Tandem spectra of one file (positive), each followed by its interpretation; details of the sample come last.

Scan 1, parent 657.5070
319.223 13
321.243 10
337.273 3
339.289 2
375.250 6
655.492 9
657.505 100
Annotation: Composition C39H70NaO6+; not identified further. A better scan would help confirm this. It comes off at 658 s.

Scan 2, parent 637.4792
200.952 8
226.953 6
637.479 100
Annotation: Best ion formula, uncertain: C39H66NaO5+. A better scan would help confirm this. It comes off at 667 s.

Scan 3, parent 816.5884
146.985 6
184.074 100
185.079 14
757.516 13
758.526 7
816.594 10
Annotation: Mass differences fit C3H9N to 757.516. Best ion formula, uncertain: C46H84NNaO7P+. Likely class: Glycerophospholipids. It comes off at 543 s.

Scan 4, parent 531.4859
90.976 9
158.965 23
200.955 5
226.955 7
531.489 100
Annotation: Composition C32H64N2NaO2+; not identified further. This ion alone may not settle the call. It comes off at 670 s.

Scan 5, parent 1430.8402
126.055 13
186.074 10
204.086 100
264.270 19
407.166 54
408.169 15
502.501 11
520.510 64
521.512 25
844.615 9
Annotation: Tentatively i-Forssman d18:1/16:0, CCCCCCCCCCCCCC=CC(O)C(COC1OC(CO)C(OC2OC(CO)C(O)C(OC3OC(CO)C(O)C(OC4OC(CO)C(O)C(OC5OC(CO)C(O)C(O)C5NC(C)=O)C4NC(C)=O)C3O)C2O)C(O)C1O)NC(=O)CCCCCCCCCCCCCCC or a related isomer (C68H123N3O28, [M+H]+). It comes off at 557 s.
Candidates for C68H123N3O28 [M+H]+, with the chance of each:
  Forssman d18:1/16:0, CCCCCCCCCCCCCC=CC(O)C(COC1OC(CO)C(OC2OC(CO)C(OC3OC(CO)C(O)C(OC4OC(CO)C(O)C(OC5OC(CO)C(O)C(O)C5NC(C)=O)C4NC(C)=O)C3O)C(O)C2O)C(O)C1O)NC(=O)CCCCCCCCCCCCCCC (0.19)
  i-Forssman d18:1/16:0, CCCCCCCCCCCCCC=CC(O)C(COC1OC(CO)C(OC2OC(CO)C(O)C(OC3OC(CO)C(O)C(OC4OC(CO)C(O)C(OC5OC(CO)C(O)C(O)C5NC(C)=O)C4NC(C)=O)C3O)C2O)C(O)C1O)NC(=O)CCCCCCCCCCCCCCC (0.17)
  CCCCCCCCCCCCCC=CC(O)C(COC1OC(CO)C(OC2OC(CO)C(OC3OC(CO)C(O)C(OC4OC(COC5OC(CO)C(O)C(O)C5NC(C)=O)C(O)C(O)C4NC(C)=O)C3O)C(O)C2O)C(O)C1O)NC(=O)CCCCCCCCCCCCCCC (0.04)
  other (0.60)

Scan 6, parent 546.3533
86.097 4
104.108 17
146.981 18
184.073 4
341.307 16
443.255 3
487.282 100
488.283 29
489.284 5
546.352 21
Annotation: Composition C26H54NNaO7P+; not identified further. It comes off at 461 s.

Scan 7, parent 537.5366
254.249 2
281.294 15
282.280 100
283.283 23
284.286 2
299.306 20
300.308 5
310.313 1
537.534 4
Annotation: Tentatively N-[2-(hexadecanoylamino)ethyl]hexadecanamide, CCCCCCCCCCCCCCCC(=O)NCCNC(=O)CCCCCCCCCCCCCCC or a related isomer (C34H68N2O2, [M+H]+). Likely class: Fatty Acyls. It comes off at 718 s.
Candidates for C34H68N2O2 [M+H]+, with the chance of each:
  N-[2-(hexadecanoylamino)ethyl]hexadecanamide, CCCCCCCCCCCCCCCC(=O)NCCNC(=O)CCCCCCCCCCCCCCC (0.68)
  other (0.32)

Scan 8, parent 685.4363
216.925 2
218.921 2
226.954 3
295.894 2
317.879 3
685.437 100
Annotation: Composition C42H63NaO4P+; not identified further. This ion alone may not settle the call. It comes off at 699 s.

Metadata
Source given for the study: food metagenome
Mass spectrometer: maXis
Study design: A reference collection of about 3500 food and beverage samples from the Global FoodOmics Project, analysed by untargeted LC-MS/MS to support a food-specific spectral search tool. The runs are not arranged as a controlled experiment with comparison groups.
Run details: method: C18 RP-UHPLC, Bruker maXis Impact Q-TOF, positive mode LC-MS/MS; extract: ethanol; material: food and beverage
Dataset: Global Foodomics dataset 3500
Keywords: food
